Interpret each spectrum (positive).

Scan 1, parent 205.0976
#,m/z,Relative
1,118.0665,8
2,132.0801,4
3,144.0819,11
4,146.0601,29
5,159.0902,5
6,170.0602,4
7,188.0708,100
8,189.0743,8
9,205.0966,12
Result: Likely formula C11H12N2O2 ([M+H]+, ion C11H13N2O2+). A better scan would help confirm this. RT = 0.3 min.
Structure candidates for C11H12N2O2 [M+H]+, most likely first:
- Tryptophan, NC(Cc1c[nH]c2ccccc12)C(=O)O: 0.32
- 2-(1H-indol-3-ylmethylamino)acetic acid, O=C(O)CNCc1c[nH]c2ccccc12: 0.25
- not listed: 0.43
Fragment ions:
- 132.0801 = C9H10N+ loss of C2H3NO2
- 144.0819 = C10H10N+ loss of CH3NO2
- 146.0601 = C9H8NO+ loss of C2H5NO
- 170.0602 = C11H8NO+ loss of H2O + NH3
- 188.0708 = C11H10NO2+ loss of NH3
- 205.0966 = C11H13N2O2+ (precursor)

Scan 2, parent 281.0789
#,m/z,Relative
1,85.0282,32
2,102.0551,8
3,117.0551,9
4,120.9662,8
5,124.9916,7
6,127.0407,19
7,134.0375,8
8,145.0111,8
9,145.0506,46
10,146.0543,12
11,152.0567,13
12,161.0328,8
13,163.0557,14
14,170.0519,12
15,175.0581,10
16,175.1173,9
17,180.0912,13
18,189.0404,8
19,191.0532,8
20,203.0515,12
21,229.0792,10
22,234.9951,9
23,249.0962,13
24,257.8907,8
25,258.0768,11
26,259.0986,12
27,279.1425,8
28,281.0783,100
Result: Small ions: 117.0551 C5H9O3+, 102.0551 C4H8NO2+, 85.0282 C4H5O2+. RT = 0.4 min

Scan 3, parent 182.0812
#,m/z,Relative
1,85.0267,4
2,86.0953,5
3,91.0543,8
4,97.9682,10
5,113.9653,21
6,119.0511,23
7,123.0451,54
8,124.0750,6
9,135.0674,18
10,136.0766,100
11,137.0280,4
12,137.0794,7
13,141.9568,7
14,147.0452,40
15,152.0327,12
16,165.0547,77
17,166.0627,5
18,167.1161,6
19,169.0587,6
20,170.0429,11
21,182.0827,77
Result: Neutral losses: NH3 to 165.0547, H2O + NH3 to 147.0452, CH2O2 to 136.0766. Small ions: 91.0543 C7H7+. RT = 0.5 min

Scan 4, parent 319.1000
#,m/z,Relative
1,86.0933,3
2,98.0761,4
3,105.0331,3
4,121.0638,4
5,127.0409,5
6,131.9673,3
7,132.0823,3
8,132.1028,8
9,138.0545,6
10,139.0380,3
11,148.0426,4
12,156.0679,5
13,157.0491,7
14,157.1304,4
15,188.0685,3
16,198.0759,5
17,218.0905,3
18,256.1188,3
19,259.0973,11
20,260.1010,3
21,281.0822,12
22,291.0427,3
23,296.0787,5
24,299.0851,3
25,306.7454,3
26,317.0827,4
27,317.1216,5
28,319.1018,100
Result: Ion formula probably C11H20NaO9+. This spectrum alone may not be enough to confirm it. RT = 0.5 min

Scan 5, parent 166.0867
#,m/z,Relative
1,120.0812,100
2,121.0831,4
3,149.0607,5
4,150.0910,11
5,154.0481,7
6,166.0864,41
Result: Likely formula C9H11NO2 ([M+H]+, ion C9H12NO2+). A better scan would help confirm this. RT = 0.5 min.
Structure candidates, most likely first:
- Phenylalanine, NC(Cc1ccccc1)C(=O)O as [M+H]+: 0.23
- Cinnamic acid, O=C(O)C=Cc1ccccc1 as [M+NH4]+: 0.14
- not listed: 0.63
Fragment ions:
- 120.0812 = C8H10N+ loss of CH2O2
- 149.0607 = C9H9O2+ loss of NH3
- 166.0864 = C9H12NO2+ (precursor)

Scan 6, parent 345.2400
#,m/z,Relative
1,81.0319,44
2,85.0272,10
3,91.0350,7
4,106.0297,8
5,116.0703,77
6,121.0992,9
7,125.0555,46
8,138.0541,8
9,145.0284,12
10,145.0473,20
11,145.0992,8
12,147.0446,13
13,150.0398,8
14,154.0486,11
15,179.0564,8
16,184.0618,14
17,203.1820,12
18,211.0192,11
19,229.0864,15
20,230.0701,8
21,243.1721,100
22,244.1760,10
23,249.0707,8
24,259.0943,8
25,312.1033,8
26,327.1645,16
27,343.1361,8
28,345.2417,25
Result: Ion formula probably C20H34NaO3+. RT = 0.5 min

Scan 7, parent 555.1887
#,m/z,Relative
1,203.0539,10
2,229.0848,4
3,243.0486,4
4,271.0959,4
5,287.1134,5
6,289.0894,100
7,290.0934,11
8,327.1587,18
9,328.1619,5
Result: Ion formula probably C20H36NaO16+. RT = 0.5 min.
Fragment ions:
- 243.0486 = C8H12NaO7+
- 271.0959 = C16H15O4+
- 287.1134 = C13H19O7+
- 289.0894 = C10H18NaO8+

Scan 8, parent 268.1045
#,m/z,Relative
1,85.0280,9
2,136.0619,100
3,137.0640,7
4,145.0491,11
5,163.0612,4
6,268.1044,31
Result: Likely Adenosine, Nc1ncnc2c1ncn2C1OC(CO)C(O)C1O (C10H13N5O4, [M+H]+). RT = 0.5 min.
Structure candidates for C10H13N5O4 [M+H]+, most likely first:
- Adenosine, Nc1ncnc2c1ncn2C1OC(CO)C(O)C1O: 0.79
- not listed: 0.21
Fragment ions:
- 85.0280 = C4H5O2+
- 136.0619 = C5H6N5+ protonated adenine
- 145.0491 = C6H9O4+
- 163.0612 = C7H7N4O+
- 268.1044 = C10H14N5O4+ (precursor)

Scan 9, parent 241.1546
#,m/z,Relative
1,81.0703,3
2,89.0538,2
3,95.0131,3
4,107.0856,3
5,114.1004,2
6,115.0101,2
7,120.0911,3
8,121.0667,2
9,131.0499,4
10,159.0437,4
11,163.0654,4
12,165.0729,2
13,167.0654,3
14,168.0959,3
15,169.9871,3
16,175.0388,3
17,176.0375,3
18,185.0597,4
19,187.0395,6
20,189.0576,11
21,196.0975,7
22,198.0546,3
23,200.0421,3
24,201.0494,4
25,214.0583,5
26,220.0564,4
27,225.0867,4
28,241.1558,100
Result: Neutral losses: C2H7N to 196.0975. Small ions: 107.0856 C8H11+, 95.0131 C5H3O2+, 81.0703 C6H9+. RT = 0.6 min

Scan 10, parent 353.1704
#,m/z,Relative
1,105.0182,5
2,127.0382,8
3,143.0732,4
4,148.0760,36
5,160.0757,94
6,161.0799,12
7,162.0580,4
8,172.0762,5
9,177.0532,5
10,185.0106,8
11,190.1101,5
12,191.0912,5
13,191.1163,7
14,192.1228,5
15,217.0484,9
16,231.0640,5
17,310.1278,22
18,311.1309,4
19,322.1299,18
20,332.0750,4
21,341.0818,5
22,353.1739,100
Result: Ranked ion formulas (unconfirmed): C17H25N2O6+ (score 0.10, explains 64%). Small ions: 105.0182 C3H5O4+. RT = 0.6 min

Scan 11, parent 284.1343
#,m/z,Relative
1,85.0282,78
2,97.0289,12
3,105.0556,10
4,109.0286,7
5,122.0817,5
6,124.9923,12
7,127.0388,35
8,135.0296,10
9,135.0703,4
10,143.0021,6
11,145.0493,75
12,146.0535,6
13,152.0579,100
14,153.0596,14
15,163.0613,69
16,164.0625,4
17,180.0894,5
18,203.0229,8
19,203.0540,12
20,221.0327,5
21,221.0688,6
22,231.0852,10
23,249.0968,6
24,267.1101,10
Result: Composition C10H22NO8+; not identified further. This ion alone may not settle the call. RT = 0.6 min

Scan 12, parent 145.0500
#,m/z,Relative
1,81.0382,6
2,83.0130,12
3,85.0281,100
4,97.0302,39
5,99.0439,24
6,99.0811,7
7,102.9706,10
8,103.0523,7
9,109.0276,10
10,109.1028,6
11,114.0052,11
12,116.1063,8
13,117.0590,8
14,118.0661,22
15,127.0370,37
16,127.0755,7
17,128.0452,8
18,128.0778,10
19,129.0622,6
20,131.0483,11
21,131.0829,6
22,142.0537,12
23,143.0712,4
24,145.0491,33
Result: Composition C6H9O4+; not identified further. A better scan would help confirm this. RT = 0.6 min

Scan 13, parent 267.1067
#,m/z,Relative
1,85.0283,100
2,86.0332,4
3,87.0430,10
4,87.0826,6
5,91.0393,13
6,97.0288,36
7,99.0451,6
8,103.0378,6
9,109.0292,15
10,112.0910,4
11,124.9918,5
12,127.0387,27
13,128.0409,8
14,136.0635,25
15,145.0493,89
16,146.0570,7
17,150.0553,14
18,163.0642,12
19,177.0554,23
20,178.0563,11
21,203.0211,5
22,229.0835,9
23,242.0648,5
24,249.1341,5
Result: Ion formula probably C10H19O8+. RT = 0.6 min.
Fragment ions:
- 85.0283 = C4H5O2+
- 91.0393 = C3H7O3+
- 97.0288 = C5H5O2+
- 99.0451 = C5H7O2+
- 109.0292 = C6H5O2+
- 127.0387 = C6H7O3+
- 145.0493 = C6H9O4+
- 177.0554 = C10H9O3+ loss of H10O5

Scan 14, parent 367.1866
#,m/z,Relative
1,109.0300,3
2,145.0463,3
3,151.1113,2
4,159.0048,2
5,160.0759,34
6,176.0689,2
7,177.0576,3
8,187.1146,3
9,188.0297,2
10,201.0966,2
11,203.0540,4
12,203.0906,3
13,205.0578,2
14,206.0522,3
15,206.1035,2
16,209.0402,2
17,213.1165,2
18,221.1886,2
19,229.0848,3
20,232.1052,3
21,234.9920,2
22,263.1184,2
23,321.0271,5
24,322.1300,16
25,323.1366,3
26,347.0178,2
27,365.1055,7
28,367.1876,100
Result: Ion formula probably C18H27N2O6+. RT = 0.6 min.
Structure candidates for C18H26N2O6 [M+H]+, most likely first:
- CN(C)CCc1c[nH]c2ccc(OC3OC(CO)C(O)C(O)C3O)cc12: 0.14
- CN(C)CCc1c[nH]c2cccc(OC3(CO)OC(CO)C(O)C3O)c12: 0.05
- not listed: 0.81
Fragment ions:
- 151.1113 = C10H15O+
- 159.0048 = C4H3N2O5+
- 160.0759 = C10H10NO+
- 203.0906 = C9H15O5+
- 206.1035 = C8H16NO5+
- 263.1184 = C17H15N2O+
- 322.1300 = C16H20NO6+ loss of C2H7N
- 367.1876 = C18H27N2O6+ (precursor)

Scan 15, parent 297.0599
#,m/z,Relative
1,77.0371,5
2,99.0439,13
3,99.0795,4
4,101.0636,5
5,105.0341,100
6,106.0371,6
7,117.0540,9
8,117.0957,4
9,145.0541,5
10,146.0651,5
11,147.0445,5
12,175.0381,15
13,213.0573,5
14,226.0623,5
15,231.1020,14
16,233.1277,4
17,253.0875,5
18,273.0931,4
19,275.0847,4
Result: Ion formula probably C13H13O8+. A better scan would help confirm this. RT = 0.7 min.
Fragment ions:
- 99.0439 = C5H7O2+
- 105.0341 = C7H5O+
- 117.0540 = C5H9O3+
- 147.0445 = C9H7O2+

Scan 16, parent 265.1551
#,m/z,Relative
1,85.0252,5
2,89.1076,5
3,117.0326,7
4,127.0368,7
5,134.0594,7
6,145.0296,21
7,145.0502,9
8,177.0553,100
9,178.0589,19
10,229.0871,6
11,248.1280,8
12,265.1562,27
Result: Likely Feruloylputrescine, COc1cc(C=CC(=O)NCCCCN)ccc1O or a close isomer (C14H20N2O3, [M+H]+). Class: Cinnamic acids and derivatives. RT = 0.7 min.
Structure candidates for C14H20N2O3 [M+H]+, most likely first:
- Feruloylputrescine, COc1cc(C=CC(=O)NCCCCN)ccc1O: 0.43
- COc1ccc(C=CC(=O)NCCCCN)cc1O: 0.19
- not listed: 0.38
Fragment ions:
- 89.1076 = C4H13N2+
- 134.0594 = C8H8NO+
- 177.0553 = C10H9O3+ loss of C4H12N2
- 248.1280 = C14H18NO3+ loss of NH3
- 265.1562 = C14H21N2O3+ (precursor)

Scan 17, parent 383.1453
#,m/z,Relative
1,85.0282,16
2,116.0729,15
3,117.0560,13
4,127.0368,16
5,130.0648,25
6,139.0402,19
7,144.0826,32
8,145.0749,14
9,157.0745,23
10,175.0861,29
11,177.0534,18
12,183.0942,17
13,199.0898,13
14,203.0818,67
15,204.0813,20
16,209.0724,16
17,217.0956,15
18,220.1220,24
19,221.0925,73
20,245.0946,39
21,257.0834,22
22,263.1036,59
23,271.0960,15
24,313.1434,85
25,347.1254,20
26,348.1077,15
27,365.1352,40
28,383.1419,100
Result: Neutral losses: H2O to 365.1352, H2O + NH3 to 348.1077, C6H10O5 to 221.0925, C6H12O6 to 203.0818. Small ions: 130.0648 C9H8N+, 85.0282 C4H5O2+. Possible markers: 130.0648 (indole methylene). RT = 0.7 min

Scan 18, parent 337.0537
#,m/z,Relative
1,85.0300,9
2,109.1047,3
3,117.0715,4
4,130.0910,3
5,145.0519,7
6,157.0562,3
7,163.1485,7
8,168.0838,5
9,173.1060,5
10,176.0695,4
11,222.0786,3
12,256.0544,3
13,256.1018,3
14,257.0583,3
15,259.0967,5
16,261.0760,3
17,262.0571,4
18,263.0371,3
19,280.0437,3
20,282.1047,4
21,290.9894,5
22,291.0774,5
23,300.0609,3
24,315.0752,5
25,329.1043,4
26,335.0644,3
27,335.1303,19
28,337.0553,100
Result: Ion formula probably C13H14NaO9+. This ion alone may not settle the call. RT = 0.7 min

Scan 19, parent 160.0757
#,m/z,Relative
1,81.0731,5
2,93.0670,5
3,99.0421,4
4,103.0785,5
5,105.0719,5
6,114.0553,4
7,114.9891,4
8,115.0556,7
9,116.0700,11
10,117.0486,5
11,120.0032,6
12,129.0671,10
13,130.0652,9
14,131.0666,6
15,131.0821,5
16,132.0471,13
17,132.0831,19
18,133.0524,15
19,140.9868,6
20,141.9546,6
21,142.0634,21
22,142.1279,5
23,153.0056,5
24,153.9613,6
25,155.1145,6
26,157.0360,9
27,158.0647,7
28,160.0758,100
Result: Composition C10H10NO+; not identified further. RT = 0.7 min

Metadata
Species: Citrus sinensis
Instrument: maXis 4G
Preparation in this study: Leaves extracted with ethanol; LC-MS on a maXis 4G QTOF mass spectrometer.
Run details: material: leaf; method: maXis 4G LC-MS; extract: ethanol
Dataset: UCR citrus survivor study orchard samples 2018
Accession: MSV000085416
